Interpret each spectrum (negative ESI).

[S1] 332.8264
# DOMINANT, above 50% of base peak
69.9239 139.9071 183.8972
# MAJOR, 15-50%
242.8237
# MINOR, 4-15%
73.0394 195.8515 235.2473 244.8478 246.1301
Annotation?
Likely inorganic or metal-containing ion. Estimated probability 0.80. tR 407 s. Collision energy 21.5.

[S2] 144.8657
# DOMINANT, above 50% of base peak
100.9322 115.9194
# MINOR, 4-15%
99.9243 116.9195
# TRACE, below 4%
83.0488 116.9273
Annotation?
Likely inorganic or metal-containing ion. Estimated probability 0.80. The spectrum may be mixed. tR 407 s. Collision energy 21.5.

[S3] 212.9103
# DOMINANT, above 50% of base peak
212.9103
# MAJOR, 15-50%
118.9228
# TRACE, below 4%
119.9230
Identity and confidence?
Likely inorganic or metal-containing ion. Estimated probability 0.80. tR 408 s. Collision energy 21.5.

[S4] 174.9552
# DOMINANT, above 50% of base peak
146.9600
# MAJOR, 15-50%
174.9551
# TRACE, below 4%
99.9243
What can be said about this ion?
Likely inorganic or metal-containing ion. Estimated probability 0.80. tR 408 s. Collision energy 21.5.

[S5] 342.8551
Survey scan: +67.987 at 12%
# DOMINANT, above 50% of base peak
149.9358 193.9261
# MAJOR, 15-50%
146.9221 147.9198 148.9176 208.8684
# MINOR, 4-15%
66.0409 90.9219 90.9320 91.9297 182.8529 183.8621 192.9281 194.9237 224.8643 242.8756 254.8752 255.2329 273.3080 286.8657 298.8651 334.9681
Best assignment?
Likely inorganic or metal-containing ion. Estimated probability 0.80. tR 408 s. Collision energy 21.5.

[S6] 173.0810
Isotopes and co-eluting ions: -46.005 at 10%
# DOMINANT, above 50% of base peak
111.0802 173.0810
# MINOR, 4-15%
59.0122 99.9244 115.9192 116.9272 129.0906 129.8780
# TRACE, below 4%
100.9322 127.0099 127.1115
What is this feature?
Likely inorganic or metal-containing ion. A better scan would help confirm this. Estimated probability 0.78. tR 408 s. Collision energy 21.5.

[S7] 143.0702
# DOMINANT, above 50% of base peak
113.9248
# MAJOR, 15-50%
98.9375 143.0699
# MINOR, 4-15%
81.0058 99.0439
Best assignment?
Likely inorganic or metal-containing ion. A better scan would help confirm this. Estimated probability 0.78. The spectrum may be mixed. tR 408 s. Collision energy 21.5.

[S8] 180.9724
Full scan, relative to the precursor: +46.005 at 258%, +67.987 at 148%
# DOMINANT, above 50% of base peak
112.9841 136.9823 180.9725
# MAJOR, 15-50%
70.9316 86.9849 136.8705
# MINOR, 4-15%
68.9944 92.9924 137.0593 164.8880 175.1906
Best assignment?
Likely inorganic or metal-containing ion. Estimated probability 0.80. tR 409 s. Collision energy 21.5.

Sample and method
Organism or sample type: Solanum lycopersicum
Instrument: Thermo Q Exactive Plus Orbitrap
Treatment: control (no waterlogging)
Material: roots
Extract: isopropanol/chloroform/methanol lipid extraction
Method: C30 reversed phase, negative mode
Strain: Moneymaker
Sample: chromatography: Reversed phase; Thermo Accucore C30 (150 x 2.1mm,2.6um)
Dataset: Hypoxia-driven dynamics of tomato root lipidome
